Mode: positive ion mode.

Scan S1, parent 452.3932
LARGE (>20%): 435.3676 [C24H51O6+ (loss of NH3)], 436.3681. SMALL (<20%): 133.0856, 285.2798, 391.3427 [C22H47O5+ (loss of C2H7NO)], 437.3772, 329.3062, 392.3396, 347.3148, 286.2771, 89.0577, 239.1445, 452.3980, 177.1115, 117.0947, 134.0865.
ID: Tentatively CCCCCCCCCCCCCCOCCOCCOCCOCCOCCO or a related isomer (C24H50O6, [M+NH4]+). Retention 30.6 min.
Candidates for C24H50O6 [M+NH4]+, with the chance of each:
CCCCCCCCCCCCCCOCCOCCOCCOCCOCCO (0.65)
something else (0.35)

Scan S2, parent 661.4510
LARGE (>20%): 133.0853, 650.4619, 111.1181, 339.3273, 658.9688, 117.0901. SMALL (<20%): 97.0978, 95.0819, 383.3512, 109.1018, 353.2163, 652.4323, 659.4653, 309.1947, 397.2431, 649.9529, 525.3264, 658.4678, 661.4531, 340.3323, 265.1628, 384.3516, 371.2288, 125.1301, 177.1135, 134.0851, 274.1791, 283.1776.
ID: Ranked ion formulas (unconfirmed): C35H65O11+ (score 0.14, explains 58%). Low-mass fragments fit 125.1301 C9H17+, 111.1181 C8H15+, 109.1018 C8H13+. Retention 32.1 min.

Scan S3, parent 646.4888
LARGE (>20%): 646.4842 [precursor], 629.4565 [C35H65O9+ (loss of NH3)], 311.1839 [C17H27O5+], 495.3625, 355.2095 [C19H31O6+], 291.2283 [C19H31O2+], 335.1614, 630.4661. SMALL (<20%): 349.2753, 437.3254, 496.3725, 269.1744 [C15H25O4+], 331.2698, 293.1719 [C17H25O4+], 305.2525, 312.1844, 345.2748 [C23H37O2+], 337.1974, 336.1634, 438.3336, 369.2201, 121.0594, 292.2366, 261.2233, 356.2154, 147.0782 [C10H11O+], 513.3935 [C33H53O4+], 119.0813.
ID: Best ion formula, uncertain: C35H68NO9+. Retention 29.8 min.

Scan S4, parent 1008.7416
LARGE (>20%): 1008.7397 [precursor]. SMALL (<20%): 133.0846 [C6H13O3+], 992.7107 [C49H102NO18+ (loss of CH4)], 991.7123 [C50H103O18+ (loss of NH3)], 117.0877, 993.7057, 357.3364 [C22H45O3+], 113.0510, 313.3230, 97.0982, 1004.1398.
ID: Best ion formula, uncertain: C50H106NO18+. Retention 32.3 min.

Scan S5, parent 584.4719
LARGE (>20%): 567.4455 [C30H63O9+ (loss of NH3)], 584.4728 [precursor], 371.2272 [C16H35O9+], 568.4489, 285.2793 [C18H37O2+]. SMALL (<20%): 329.3042, 133.0852 [C6H13O3+], 569.4530, 327.1999 [C14H31O8+], 372.2292, 523.4127 [C28H59O8+ (loss of C2H7NO)], 330.3052, 479.3969, 286.2827, 309.1888, 283.1761, 177.1110, 435.3654, 353.2145, 97.0975, 265.1666, 480.3943, 111.1182, 524.4225, 117.0938, 373.3294, 570.4542, 266.1710.
ID: Tentatively CCCCCCCCCCCCCCOCCOCCOCCOCCOCCOCCOCCOCCO or a related isomer (C30H62O9, [M+NH4]+). Class: Organooxygen compounds. Retention 30.4 min.
Candidates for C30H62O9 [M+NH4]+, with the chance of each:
CCCCCCCCCCCCCCOCCOCCOCCOCCOCCOCCOCCOCCO (0.56)
something else (0.44)

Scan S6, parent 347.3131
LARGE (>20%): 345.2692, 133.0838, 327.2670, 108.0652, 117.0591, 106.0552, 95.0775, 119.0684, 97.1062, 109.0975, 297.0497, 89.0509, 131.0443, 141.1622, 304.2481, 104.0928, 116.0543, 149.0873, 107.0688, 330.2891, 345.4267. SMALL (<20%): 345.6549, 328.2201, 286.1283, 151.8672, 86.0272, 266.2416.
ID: Best ion formula, uncertain: C20H43O4+. Another ion of the same compound would help confirm this. Much of the strong signal is not assigned to this ion. Retention 30.7 min.

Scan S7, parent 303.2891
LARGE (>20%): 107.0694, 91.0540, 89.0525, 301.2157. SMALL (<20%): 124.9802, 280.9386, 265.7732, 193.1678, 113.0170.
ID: Ranked ion formulas (unconfirmed): C18H39O3+ (score 0.10, explains 36%). Low-mass fragments fit 107.0694 C4H11O3+. Retention 30.8 min.

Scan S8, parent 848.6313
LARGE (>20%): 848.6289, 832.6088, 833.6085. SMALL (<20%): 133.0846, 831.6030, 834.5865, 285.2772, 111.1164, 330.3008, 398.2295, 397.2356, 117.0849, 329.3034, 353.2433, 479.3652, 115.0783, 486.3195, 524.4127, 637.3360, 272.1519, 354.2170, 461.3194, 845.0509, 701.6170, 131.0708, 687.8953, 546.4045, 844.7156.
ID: Precursor loses NH3 to 831.6030. Low-mass fragments fit 111.1164 C8H15+. Retention 29.7 min.

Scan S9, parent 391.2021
LARGE (>20%): 251.0449 [C12H12O4P+], 95.0455. SMALL (<20%): 252.0439, 153.0760, 152.0636, 105.0576, 389.2828, 175.0235, 373.3038, 292.0688, 277.3311, 109.1119, 258.0816, 187.0394, 312.1076, 278.2463, 360.3385, 362.1567, 121.0288, 131.9440, 277.1205, 388.2359, 116.0739, 329.1199, 361.1715, 376.1644, 334.2661, 149.0055.
ID: Tentatively Isodecyl diphenyl phosphate, CC(C)CCCCCCCOP(=O)(Oc1ccccc1)Oc1ccccc1 or a related isomer (C22H31O4P, [M+H]+). A better scan would help confirm this. Retention 29.9 min.
Candidates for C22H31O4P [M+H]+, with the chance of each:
Isodecyl diphenyl phosphate, CC(C)CCCCCCCOP(=O)(Oc1ccccc1)Oc1ccccc1 (0.35)
decyl diphenyl phosphate, CCCCCCCCCCOP(=O)(Oc1ccccc1)Oc1ccccc1 (0.12)
3,7-dimethyloctyl diphenyl phosphate, CC(C)CCCC(C)CCOP(=O)(Oc1ccccc1)Oc1ccccc1 (0.11)
diphenyl 2-propylheptyl phosphate, CCCCCC(CCC)COP(=O)(Oc1ccccc1)Oc1ccccc1 (0.03)
something else (0.39)

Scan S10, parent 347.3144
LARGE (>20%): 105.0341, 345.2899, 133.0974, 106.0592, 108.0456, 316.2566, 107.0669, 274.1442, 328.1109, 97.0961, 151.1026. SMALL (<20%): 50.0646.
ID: Ion formula C20H43O4+; adduct and structure open. Another ion of the same compound would help confirm this. Much of the strong signal is not assigned to this ion. Retention 30.7 min.

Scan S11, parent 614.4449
LARGE (>20%): 133.0844 [C6H13O3+], 339.3264, 383.3498, 97.0976, 111.1144 [C8H15+], 117.0894 [C6H13O2+], 353.2169 [C16H33O8+], 109.1007 [C8H13+], 265.1664. SMALL (<20%): 606.4285, 309.1894 [C14H29O7+], 95.0812, 397.2432 [C18H37O9+], 605.9313, 441.2679 [C20H41O10+], 608.3867, 327.2069 [C25H27+], 131.0667, 472.2841, 481.2923, 123.1156 [C9H15+], 340.3251, 295.2961 [C20H39O+], 89.0564, 415.2578, 472.7832, 547.3317, 591.3658.
ID: Best ion formula, uncertain: C30H64NO11+. Retention 32.2 min.

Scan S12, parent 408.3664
LARGE (>20%): 391.3409 [C22H47O5+ (loss of NH3)], 133.0848, 392.3430. SMALL (<20%): 285.2775, 107.0694 [C4H11O3+], 393.3422, 89.0557, 347.3108, 151.0972, 177.1127, 195.1266, 329.3026, 111.1163, 134.0884, 97.0973, 117.0906, 286.2803, 141.1617, 127.1488, 125.1290, 303.2866.
ID: Tentatively 2-[2-[2-(2-tetradecoxyethoxy)ethoxy]ethoxy]ethanol, CCCCCCCCCCCCCCOCCOCCOCCOCCO or a related isomer (C22H46O5, [M+NH4]+). Class: Organooxygen compounds. Retention 30.7 min.
Candidates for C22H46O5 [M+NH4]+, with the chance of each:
2-[2-[2-(2-tetradecoxyethoxy)ethoxy]ethoxy]ethanol, CCCCCCCCCCCCCCOCCOCCOCCOCCO (0.61)
something else (0.39)

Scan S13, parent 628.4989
LARGE (>20%): 628.5010 [precursor], 611.4736 [C32H67O10+ (loss of NH3)], 612.4756. SMALL (<20%): 415.2532 [C18H39O10+], 329.3040 [C20H41O3+], 285.2780 [C18H37O2+], 133.0868 [C6H13O3+], 613.4822, 416.2565, 309.1932, 286.2823, 567.4508, 523.4245, 371.2253, 327.2028, 353.2217, 117.0876, 373.3321, 330.3082, 265.1646, 435.3634, 479.3884, 417.2599, 97.0973, 568.4565, 524.4231, 614.4829.
ID: Tentatively CCCCCCCCCCCCCCOCCOCCOCCOCCOCCOCCOCCOCCOCCO or a related isomer (C32H66O10, [M+NH4]+). Class: Organooxygen compounds. Retention 30.3 min.
Candidates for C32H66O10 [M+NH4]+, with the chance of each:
CCCCCCCCCCCCCCOCCOCCOCCOCCOCCOCCOCCOCCOCCO (0.53)
something else (0.47)

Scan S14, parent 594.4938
LARGE (>20%): 145.1231 [C8H17O2+], 575.4531, 592.4812, 327.2038, 576.4600. SMALL (<20%): 289.2356 [C16H33O4+], 328.2006, 578.4623 [C31H64NO8+ (loss of CH4)], 577.4711 [C32H65O8+ (loss of NH3)], 297.2835, 505.4093 [C28H57O7+ (loss of C4H11NO)], 371.2179, 459.2905, 146.1162 [C7H16NO2+], 361.2948 [C20H41O5+], 96.0839, 109.1035, 270.0311, 469.9574, 107.0827, 305.1545, 425.3780, 576.2720, 221.1243, 579.4674, 363.2977, 114.0900, 311.7604.
ID: Best ion formula, uncertain: C32H68NO8+. A better scan would help confirm this. Retention 31.9 min.

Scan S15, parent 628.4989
LARGE (>20%): 628.4980 [precursor], 611.4688 [C32H67O10+ (loss of NH3)], 612.4746, 415.2541 [C18H39O10+]. SMALL (<20%): 329.3047 [C20H41O3+], 285.2805 [C18H37O2+], 133.0872, 613.4832, 309.1915 [C14H29O7+], 567.4467 [C30H63O9+ (loss of C2H7NO)], 416.2563, 371.2243, 330.3048, 286.2773, 523.4179, 327.1994, 283.1783, 117.0913, 353.2165, 480.3905, 89.0543, 397.2382, 373.3348, 354.2212, 568.4457, 265.1674, 524.4120, 479.3955.
ID: Tentatively CCCCCCCCCCCCCCOCCOCCOCCOCCOCCOCCOCCOCCOCCO or a related isomer (C32H66O10, [M+NH4]+). Class: Organooxygen compounds. Retention 30.2 min.
Candidates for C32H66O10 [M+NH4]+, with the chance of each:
CCCCCCCCCCCCCCOCCOCCOCCOCCOCCOCCOCCOCCOCCO (0.53)
something else (0.47)

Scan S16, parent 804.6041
LARGE (>20%): 804.6006 [precursor]. SMALL (<20%): 788.5778 [C39H82NO14+ (loss of CH4)], 787.5729 [C40H83O14+ (loss of NH3)], 789.5787, 415.2926, 414.1828, 117.0894 [C6H13O2+], 329.2955, 537.4800, 413.1815, 285.2820, 265.1463, 423.3024 [C32H39+], 591.3508 [C26H55O14+], 397.2438 [C18H37O9+], 441.2692 [C20H41O10+], 417.3042, 592.3673, 696.9103, 286.2948, 309.1991, 288.1814 [C14H26NO5+], 611.4572, 400.3083 [C22H42NO5+], 414.2843 [C22H40NO6+], 617.5131, 787.8961, 313.2701 [C19H37O3+].
ID: Best ion formula, uncertain: C40H86NO14+. A better scan would help confirm this. Retention 29.8 min.

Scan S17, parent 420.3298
LARGE (>20%): 171.1385 [C10H19O2+], 101.0589 [C5H9O2+]. SMALL (<20%): 277.2141, 365.3029, 302.1081, 172.1414, 366.3086, 295.2215, 149.0305, 109.0982, 117.0690 [C9H9+], 115.0757 [C6H11O2+], 270.0703, 129.0964, 119.0871, 99.0363, 121.0262 [C7H5O2+], 303.1061, 99.1202, 402.2784, 129.0188, 261.2034, 296.2433, 403.2951, 404.2889, 139.0892, 273.7880, 297.2420.
ID: [M+NH4]+ of C22H42O6; probably Triethylene glycol bis(2-ethylhexanoate), CCCCC(CC)C(=O)OCCOCCOCCOC(=O)C(CC)CCCC or a near isomer. Retention 29.8 min.
Candidates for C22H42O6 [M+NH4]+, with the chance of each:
Triethylene glycol bis(2-ethylhexanoate), CCCCC(CC)C(=O)OCCOCCOCCOC(=O)C(CC)CCCC (0.43)
2-[2-(2-octanoyloxyethoxy)ethoxy]ethyl octanoate, CCCCCCCC(=O)OCCOCCOCCOC(=O)CCCCCCC (0.05)
something else (0.52)

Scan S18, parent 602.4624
LARGE (>20%): 311.1884, 305.2477 [C20H33O2+], 585.4304 [C33H61O8+ (loss of NH3)], 602.4581 [precursor], 451.3406, 293.1734 [C17H25O4+], 345.2745, 586.4423. SMALL (<20%): 312.1826 [C16H26NO5+], 291.2242, 335.2465, 325.2054, 452.3496, 119.0536, 357.1561, 91.0478, 369.2229, 346.2719, 267.1554 [C15H23O4+], 107.0840 [C8H11+], 306.2599 [C16H36NO4+], 394.3030, 301.2639, 331.2577 [C22H35O2+], 469.3291, 133.0865, 261.2073, 509.3778 [C30H53O6+ (loss of C3H11NO2)].
ID: Best ion formula, uncertain: C33H64NO8+. Retention 29.9 min.

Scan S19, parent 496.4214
LARGE (>20%): 494.5634, 479.3927 [C26H55O7+ (loss of NH3)], 283.1755 [C12H27O7+]. SMALL (<20%): 133.0868, 480.3900 [C25H54NO7+ (loss of CH4)], 285.2802, 329.3076, 435.3656 [C24H51O6+ (loss of C2H7NO)], 130.0387, 481.3972, 284.1839, 286.2825, 391.3525, 117.0865, 392.3383, 131.0454, 111.1160, 285.1907, 270.3159, 330.3075, 436.3516, 494.2760, 347.3110, 443.3287, 141.1722, 478.9799.
ID: C26H58NO7+; most likely C26H54O7 as [M+NH4]+. No structure assigned. Class: Organooxygen compounds. Retention 30.5 min.
Candidates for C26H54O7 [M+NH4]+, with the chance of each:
3,6,9,12,15,18-Hexaoxadotriacontan-1-ol, CCCCCCCCCCCCCCOCCOCCOCCOCCOCCOCCO (0.48)
something else (0.52)

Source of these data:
Organism or sample type: Bacteria (unidentified marine isolate)
Instrument: micrOTOF-Q II
Medium: A1 liquid medium
Insecticidal activity class: C
Extract: ethyl acetate
Method: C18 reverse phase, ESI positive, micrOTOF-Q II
Material: bacterial culture extract
Project: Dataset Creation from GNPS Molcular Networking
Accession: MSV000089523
